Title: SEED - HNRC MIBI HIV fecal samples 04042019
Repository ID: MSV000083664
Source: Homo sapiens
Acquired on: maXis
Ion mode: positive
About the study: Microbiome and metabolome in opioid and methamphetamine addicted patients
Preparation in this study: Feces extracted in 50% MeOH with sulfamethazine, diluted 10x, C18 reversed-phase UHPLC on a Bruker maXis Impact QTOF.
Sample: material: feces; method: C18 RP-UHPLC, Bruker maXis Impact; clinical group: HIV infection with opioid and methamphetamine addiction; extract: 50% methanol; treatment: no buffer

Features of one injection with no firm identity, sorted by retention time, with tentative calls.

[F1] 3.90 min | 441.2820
[250.155, 100][C13H20N3O2+ (C12H17NO lost)] [268.165, 32][C13H22N3O3+ (C12H15N lost)] [251.158, 21] [120.078, 14] [285.193, 13][C13H25N4O3+ (C12H12 lost)] [220.129, 9] [355.232, 9] [117.066, 8][C4H9N2O2+] [269.168, 7] [439.276, 7] [129.099, 6] [331.233, 6] [366.248, 5] [154.120, 5] [286.161, 4] [384.262, 4][C23H34N3O2+ (C2H3NO lost)] [72.078, 4] [91.051, 4] [286.193, 3] [441.280, 3] [129.067, 3] [208.131, 2]
C25H37N4O3+; most likely C25H36N4O3 as [M+H]+. No structure assigned. Likely class: Carboxylic acids and derivatives.
Structure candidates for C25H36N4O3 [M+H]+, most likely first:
CNC(=O)NC(C(=O)NC(Cc1ccccc1)CC(O)C(N)Cc1ccccc1)C(C)C (in silico): 0.17
none of these: 0.83

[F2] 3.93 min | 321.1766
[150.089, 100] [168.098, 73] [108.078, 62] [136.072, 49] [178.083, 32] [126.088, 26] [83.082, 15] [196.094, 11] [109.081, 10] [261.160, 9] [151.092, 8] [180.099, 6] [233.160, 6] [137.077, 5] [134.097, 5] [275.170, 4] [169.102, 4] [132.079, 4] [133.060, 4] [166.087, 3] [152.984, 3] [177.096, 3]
Ranked ion formulas (unconfirmed): C12H25N4O6+, score 0.20.

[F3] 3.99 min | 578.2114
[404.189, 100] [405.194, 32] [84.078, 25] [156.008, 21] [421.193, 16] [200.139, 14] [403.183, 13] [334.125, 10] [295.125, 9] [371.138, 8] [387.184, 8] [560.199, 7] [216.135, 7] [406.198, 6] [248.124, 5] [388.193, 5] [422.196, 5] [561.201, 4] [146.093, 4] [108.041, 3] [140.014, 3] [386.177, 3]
Ranked ion formulas (unconfirmed): C24H36NO15+, score 0.29.

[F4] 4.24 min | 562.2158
[156.008, 100] [334.124, 26] [202.154, 24][C9H20N3O2+] [208.092, 16] [388.192, 14] [406.202, 14] [108.042, 12] [120.077, 11][C3H10N3O2+] [518.224, 11][C25H33FN5O4S+ (CO2 lost)] [241.096, 11] [218.148, 10][C9H20N3O3+] [180.098, 10][C5H14N3O4+] [407.208, 10] [245.110, 9] [335.125, 8] [562.212, 8][C26H33FN5O6S+ (precursor)] [263.169, 8] [357.160, 8] [248.121, 7] [519.222, 7] [200.137, 7][C9H18N3O2+] [392.195, 7]
[M+H]+ of C26H32FN5O6S; best candidate, uncertain: CC(C)CN(CC(O)C(Cc1ccccc1)NC(=O)Cn1cc(F)c(=O)[nH]c1=O)S(=O)(=O)c1ccc(N)cc1.
Structure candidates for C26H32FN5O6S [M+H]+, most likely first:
CC(C)CN(CC(O)C(Cc1ccccc1)NC(=O)Cn1cc(F)c(=O)[nH]c1=O)S(=O)(=O)c1ccc(N)cc1: 0.68
none of these: 0.32

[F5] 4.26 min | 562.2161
[393.233, 100] [202.155, 54][C9H20N3O2+] [320.144, 47] [156.008, 43] [250.155, 29] [406.207, 25] [375.224, 23] [394.236, 23] [180.099, 21] [260.146, 14] [84.079, 14] [172.001, 14] [120.076, 13][C3H10N3O2+] [321.145, 13] [208.095, 11] [200.139, 11][C9H18N3O2+] [146.091, 11] [407.209, 10] [251.157, 10] [168.099, 9][C4H14N3O4+] [259.141, 9] [207.108, 9]
Ion formula probably C26H33FN5O6S+. This scan alone may not settle the call.
Structure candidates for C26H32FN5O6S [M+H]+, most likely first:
CC(C)CN(CC(O)C(Cc1ccccc1)NC(=O)Cn1cc(F)c(=O)[nH]c1=O)S(=O)(=O)c1ccc(N)cc1: 0.28
none of these: 0.72

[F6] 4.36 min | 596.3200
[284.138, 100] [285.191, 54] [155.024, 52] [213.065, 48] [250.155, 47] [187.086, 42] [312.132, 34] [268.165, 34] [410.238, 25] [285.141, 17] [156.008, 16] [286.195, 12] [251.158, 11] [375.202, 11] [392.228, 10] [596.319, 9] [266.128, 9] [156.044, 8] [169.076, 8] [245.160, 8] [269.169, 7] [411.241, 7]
Ranked ion formulas (unconfirmed): C29H46N3O10+, score 0.08.

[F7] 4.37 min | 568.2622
[156.008, 100] [245.160, 25] [392.194, 20] [241.096, 17][C14H13N2O2+] [202.155, 12][C9H20N3O2+] [108.041, 10] [157.010, 9] [129.067, 7][C5H9N2O2+] [120.077, 7][C3H10N3O2+] [261.155, 6] [393.198, 5] [158.004, 5] [146.093, 5][C5H12N3O2+] [246.164, 5] [189.098, 5] [418.173, 4] [409.193, 4] [200.140, 3] [92.047, 3] [263.170, 3] [164.104, 3] [131.082, 3]
C27H42N3O8S+; most likely C27H41N3O8S as [M+H]+. No structure assigned. Likely class: Benzene and substituted derivatives.

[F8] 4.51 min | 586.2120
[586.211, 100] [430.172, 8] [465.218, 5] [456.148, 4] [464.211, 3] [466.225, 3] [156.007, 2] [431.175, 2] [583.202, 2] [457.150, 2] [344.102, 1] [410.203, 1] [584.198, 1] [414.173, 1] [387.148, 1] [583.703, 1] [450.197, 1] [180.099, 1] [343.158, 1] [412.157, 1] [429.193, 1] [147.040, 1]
Ranked ion formulas (unconfirmed): C26H36NO14+, score 0.27.

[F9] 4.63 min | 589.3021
[466.233, 100] [464.218, 51] [465.224, 42][C28H33O6+ (C5H8N4 lost)] [299.138, 34][C17H19N2O3+] [467.236, 26] [421.234, 15] [348.206, 14][C22H26N3O+] [589.302, 13][C33H41N4O6+ (precursor)] [406.213, 10] [586.221, 8] [346.191, 8][C22H24N3O+] [300.143, 7] [343.165, 6][C19H23N2O4+] [447.216, 6][C28H31O5+ (C5H10N4O lost)] [392.196, 5][C23H26N3O3+ (C10H15NO3 lost)] [422.238, 5] [405.204, 5] [301.155, 4][C17H21N2O3+] [349.208, 4] [407.215, 4] [333.184, 4] [344.172, 3]
C33H41N4O6+; most likely C33H40N4O6 as [M+H]+. No structure assigned. Likely class: Tetrapyrroles and derivatives.
Structure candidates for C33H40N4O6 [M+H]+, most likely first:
CC=C1C(=CC2=NC(=Cc3[nH]c(CC4NC(=O)C(CC)=C4C)c(C)c3CCC(=O)O)C(CCC(=O)O)=C2C)NC(=O)C1C (in silico): 0.13
none of these: 0.87

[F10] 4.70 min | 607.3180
[480.215, 100] [166.086, 92][C9H12NO2+] [299.141, 65] [587.292, 55] [452.222, 46][C30H30NO3+ (C3H13N3O4 lost)] [481.221, 42] [462.206, 39][C31H28NO3+ (C2H15N3O4 lost)] [291.170, 25][C16H23N2O3+] [148.074, 21] [588.293, 20] [168.101, 18][C9H14NO2+] [293.187, 16][C16H25N2O3+] [273.161, 16] [453.225, 15] [180.102, 15][C10H14NO2+] [133.085, 13] [300.143, 12] [301.155, 11][C17H21N2O3+] [463.211, 10] [482.226, 10] [89.059, 9] [275.175, 9][C16H23N2O2+]
C33H43N4O7+; most likely C33H42N4O7 as [M+H]+. No structure assigned. Likely class: Tetrapyrroles and derivatives.

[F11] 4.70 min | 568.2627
[250.160, 100] [183.059, 53][C8H11N2OS+] [285.197, 48] [268.171, 47] [384.265, 26] [251.163, 25] [505.231, 23] [98.005, 21][C4H4NS+] [140.052, 18][C7H10NS+] [204.049, 16] [366.255, 15] [254.132, 13][C12H20N3OS+] [363.155, 13][C22H23N2OS+] [410.246, 13] [506.232, 11] [427.224, 11] [364.137, 10] [282.127, 10] [410.211, 10] [120.079, 9][C8H10N+] [143.081, 9][C6H11N2O2+] [269.173, 8]
C29H38N5O5S+; most likely C29H37N5O5S as [M+H]+. No structure assigned. This scan alone may not settle the call.
Structure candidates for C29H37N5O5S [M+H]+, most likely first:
CC(C)C(NC(N)=O)C(=O)NC(Cc1ccccc1)CC(O)C(Cc1ccccc1)NC(=O)OCc1cncs1 (in silico): 0.19
none of these: 0.81

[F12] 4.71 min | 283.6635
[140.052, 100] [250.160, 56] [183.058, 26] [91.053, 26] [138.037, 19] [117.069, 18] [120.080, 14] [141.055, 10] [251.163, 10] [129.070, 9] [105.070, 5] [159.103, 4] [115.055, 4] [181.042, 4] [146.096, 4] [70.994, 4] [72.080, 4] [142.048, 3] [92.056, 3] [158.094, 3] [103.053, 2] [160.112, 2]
Unassigned.

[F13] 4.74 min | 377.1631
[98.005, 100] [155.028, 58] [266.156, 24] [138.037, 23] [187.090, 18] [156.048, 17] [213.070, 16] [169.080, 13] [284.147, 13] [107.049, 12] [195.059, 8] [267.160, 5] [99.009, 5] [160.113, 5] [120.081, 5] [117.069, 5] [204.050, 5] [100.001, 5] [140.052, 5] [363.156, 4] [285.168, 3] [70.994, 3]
By mass alone: 160.113 C11H14N+, 120.081 C8H10N+.

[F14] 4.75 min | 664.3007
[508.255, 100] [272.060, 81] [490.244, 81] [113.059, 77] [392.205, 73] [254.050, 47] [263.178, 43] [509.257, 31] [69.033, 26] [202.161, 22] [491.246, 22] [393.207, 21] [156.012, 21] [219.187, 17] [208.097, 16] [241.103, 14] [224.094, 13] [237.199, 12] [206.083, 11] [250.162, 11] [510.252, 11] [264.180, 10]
Unassigned.

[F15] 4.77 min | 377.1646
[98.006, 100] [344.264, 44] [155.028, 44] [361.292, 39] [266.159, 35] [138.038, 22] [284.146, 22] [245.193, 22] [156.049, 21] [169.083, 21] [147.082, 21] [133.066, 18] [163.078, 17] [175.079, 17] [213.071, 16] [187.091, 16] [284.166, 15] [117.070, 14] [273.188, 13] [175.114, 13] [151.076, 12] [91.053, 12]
By mass alone: 117.070 C9H9+.

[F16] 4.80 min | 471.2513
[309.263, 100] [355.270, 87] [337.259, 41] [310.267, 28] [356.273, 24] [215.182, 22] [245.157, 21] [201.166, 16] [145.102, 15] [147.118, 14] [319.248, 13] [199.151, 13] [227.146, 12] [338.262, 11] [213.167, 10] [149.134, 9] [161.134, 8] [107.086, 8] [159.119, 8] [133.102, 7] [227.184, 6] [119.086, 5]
By mass alone: 149.134 C11H17+, 119.086 C9H11+, 107.086 C8H11+.

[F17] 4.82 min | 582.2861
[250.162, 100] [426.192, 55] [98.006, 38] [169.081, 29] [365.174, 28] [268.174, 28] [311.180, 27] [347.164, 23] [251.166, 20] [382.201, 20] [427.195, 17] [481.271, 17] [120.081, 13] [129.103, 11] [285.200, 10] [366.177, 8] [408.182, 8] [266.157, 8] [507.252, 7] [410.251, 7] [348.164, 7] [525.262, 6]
By mass alone: 120.081 C8H10N+.

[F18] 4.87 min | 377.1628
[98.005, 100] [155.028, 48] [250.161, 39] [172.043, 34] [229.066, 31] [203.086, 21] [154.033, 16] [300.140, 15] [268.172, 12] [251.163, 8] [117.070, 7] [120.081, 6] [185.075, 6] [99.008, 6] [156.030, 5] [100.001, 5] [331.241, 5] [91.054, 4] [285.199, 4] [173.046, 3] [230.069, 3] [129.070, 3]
By mass alone: 120.081 C8H10N+, 117.070 C9H9+.

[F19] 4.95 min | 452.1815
[172.003, 100] [124.037, 38] [237.192, 21] [220.167, 19] [288.144, 17][C13H22NO6+ (C8H8N2S lost)] [108.042, 17] [202.156, 16][C9H20N3O2+] [120.079, 12][C8H10N+] [408.190, 11] [146.094, 10] [173.006, 9] [129.067, 9][C5H9N2O2+] [432.184, 9] [257.093, 7] [174.000, 6] [164.104, 6] [86.094, 6] [263.169, 5] [289.147, 5] [238.197, 4] [273.119, 4] [109.046, 3]
Ion formula probably C21H30N3O6S+. Likely class: Benzene and substituted derivatives.

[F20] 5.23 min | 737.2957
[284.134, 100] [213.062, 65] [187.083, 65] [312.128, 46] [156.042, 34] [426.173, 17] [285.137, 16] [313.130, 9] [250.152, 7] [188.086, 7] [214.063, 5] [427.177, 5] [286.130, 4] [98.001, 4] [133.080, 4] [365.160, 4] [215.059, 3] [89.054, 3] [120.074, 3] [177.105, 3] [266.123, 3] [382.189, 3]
Ranked ion formulas (unconfirmed): C39H49N2O8S2+, score 0.17.

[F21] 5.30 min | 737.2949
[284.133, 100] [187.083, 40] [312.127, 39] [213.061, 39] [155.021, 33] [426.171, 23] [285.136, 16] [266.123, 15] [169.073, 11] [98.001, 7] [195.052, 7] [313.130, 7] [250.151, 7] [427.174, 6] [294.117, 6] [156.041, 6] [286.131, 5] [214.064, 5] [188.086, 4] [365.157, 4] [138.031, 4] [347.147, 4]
Ranked ion formulas (unconfirmed): C39H49N2O8S2+, score 0.20.

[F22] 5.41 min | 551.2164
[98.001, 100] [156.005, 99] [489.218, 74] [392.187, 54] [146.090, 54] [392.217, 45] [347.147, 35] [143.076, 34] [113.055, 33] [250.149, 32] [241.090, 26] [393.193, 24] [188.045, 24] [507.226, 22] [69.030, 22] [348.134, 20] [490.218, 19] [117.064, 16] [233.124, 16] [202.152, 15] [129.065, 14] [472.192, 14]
Neutral losses: CO2 to 507.226, C8H13NO5 to 348.134.
